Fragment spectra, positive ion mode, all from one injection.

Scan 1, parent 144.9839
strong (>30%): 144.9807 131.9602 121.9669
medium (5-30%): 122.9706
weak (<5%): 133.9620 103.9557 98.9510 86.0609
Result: Ion formula probably C5H2N2NaS+. A better scan would help confirm this. Some main peaks are unassigned, so the spectrum may be mixed. RT = 10.2 min

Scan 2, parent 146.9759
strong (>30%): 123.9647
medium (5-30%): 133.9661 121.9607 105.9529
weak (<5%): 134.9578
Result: Reads as inorganic or metal-containing ion. A better scan would help confirm this. RT = 10.3 min

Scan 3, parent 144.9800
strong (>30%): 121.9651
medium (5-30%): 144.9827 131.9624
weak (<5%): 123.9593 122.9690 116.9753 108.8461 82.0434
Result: Reads as inorganic or metal-containing ion. RT = 10.2 min

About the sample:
Mass spectrometer: maXis
Study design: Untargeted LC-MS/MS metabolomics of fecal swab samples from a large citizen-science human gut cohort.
Run details: run type: blank
Dataset: AmericanGut3K dataset
